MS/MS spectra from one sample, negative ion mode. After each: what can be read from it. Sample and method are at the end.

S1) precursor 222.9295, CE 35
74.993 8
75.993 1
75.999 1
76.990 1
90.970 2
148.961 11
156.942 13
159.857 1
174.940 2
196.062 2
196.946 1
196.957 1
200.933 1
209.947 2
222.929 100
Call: Likely inorganic or metal-containing ion. Retention time: 19.0 min.

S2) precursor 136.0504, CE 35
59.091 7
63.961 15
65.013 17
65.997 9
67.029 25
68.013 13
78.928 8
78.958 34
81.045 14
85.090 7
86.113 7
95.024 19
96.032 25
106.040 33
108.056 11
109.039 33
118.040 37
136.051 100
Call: Precursor loses H2O to 118.040, HCN to 109.039, CO to 108.056, CH2O to 106.040. Retention time: 19.0 min.

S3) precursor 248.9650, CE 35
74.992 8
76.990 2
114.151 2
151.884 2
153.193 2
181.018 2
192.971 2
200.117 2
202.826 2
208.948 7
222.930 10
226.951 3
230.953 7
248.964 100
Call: Likely inorganic or metal-containing ion. Retention time: 19.1 min.

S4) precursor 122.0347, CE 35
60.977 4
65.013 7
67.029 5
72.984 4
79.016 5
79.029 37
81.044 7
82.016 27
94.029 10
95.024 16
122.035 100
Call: Precursor loses HCN to 95.024, HNCO to 79.029. Retention time: 19.1 min.

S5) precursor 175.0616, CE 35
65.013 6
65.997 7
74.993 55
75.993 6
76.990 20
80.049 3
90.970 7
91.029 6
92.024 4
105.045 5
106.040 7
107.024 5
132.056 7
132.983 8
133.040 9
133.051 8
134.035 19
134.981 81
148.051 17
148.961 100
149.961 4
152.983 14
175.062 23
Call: Best ion formula, uncertain: C7H11O5-. Much of the strong signal is not assigned to this ion. Retention time: 19.1 min.

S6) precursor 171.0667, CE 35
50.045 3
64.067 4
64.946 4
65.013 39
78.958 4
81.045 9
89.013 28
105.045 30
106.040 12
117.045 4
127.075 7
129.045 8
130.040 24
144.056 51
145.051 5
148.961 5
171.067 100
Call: Best ion formula, uncertain: C9H7N4-. This spectrum alone may not be enough to confirm it. Retention time: 19.1 min.

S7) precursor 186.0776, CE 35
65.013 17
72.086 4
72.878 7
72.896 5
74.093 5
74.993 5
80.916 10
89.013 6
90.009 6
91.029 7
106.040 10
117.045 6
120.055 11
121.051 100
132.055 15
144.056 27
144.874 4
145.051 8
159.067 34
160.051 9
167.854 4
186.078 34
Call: The ion is C9H8N5-. A better scan would help confirm this. Retention time: 19.1 min.

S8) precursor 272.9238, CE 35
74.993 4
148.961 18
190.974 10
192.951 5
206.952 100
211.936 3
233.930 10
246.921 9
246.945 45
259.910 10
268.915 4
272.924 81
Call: Likely inorganic or metal-containing ion. Retention time: 19.1 min.

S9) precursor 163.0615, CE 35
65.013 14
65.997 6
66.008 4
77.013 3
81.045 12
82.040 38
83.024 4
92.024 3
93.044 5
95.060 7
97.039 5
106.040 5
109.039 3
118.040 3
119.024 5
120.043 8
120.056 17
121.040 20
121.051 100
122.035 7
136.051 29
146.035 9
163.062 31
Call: Precursor loses HCN to 136.051, C2H2O to 121.051, HNCO to 120.056. Small ions: 121.051 C4H9O4-. Retention time: 19.2 min.

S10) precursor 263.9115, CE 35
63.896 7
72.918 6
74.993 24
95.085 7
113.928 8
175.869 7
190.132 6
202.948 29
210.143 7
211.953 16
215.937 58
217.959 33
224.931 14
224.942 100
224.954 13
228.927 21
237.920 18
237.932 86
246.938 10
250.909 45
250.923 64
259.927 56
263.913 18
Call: Likely inorganic or metal-containing ion. Retention time: 19.2 min.

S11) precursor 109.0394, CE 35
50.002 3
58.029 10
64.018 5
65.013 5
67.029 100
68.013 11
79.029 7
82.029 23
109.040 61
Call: Precursor loses HCN to 82.029, C2H2O to 67.029. Retention time: 19.2 min.

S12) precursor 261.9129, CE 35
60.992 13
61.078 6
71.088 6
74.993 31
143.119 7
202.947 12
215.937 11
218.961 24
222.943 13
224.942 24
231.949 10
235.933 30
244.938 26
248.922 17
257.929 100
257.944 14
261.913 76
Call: Likely inorganic or metal-containing ion. Retention time: 19.2 min.

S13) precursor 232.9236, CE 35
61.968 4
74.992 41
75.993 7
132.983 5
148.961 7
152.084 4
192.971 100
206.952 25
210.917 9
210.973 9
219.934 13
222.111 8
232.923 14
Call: Likely inorganic or metal-containing ion. Retention time: 19.3 min.

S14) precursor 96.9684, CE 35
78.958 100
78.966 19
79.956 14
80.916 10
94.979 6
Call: Likely inorganic or metal-containing ion. The spectrum may be mixed. Retention time: 19.4 min.

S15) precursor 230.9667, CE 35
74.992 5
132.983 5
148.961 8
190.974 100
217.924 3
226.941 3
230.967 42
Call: Likely inorganic or metal-containing ion. Retention time: 19.4 min.

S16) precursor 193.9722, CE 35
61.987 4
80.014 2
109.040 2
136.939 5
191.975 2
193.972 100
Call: Likely inorganic or metal-containing ion. Retention time: 19.4 min.

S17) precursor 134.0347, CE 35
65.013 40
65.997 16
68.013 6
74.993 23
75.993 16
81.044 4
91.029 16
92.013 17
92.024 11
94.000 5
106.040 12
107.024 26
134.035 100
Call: Precursor loses HCN to 107.024, CO to 106.040, HNCO to 91.029. The spectrum may be mixed. Retention time: 19.5 min.

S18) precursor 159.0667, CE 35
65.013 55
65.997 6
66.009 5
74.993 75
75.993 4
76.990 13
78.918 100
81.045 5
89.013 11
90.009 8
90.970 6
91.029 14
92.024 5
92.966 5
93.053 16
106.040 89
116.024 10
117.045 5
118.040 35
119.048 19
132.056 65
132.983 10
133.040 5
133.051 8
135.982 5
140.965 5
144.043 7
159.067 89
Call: Precursor loses HCN to 132.056. Small ions: 133.051 C5H9O4-. Retention time: 19.5 min.

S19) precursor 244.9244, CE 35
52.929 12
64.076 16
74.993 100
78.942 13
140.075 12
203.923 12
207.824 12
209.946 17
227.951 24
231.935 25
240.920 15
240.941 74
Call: Likely inorganic or metal-containing ion. Retention time: 19.5 min.

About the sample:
MS platform: Q Exactive
Preparation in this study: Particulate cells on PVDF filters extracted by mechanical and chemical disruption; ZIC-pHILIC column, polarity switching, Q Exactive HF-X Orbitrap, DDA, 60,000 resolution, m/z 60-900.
Run details: run type: pooled QC; method: HILIC negative mode DDA; material: Marine particulate matter; chromatography: HILIC; SeQuant ZIC- pHILIC (150 x 2.1mm,5um)
Dataset: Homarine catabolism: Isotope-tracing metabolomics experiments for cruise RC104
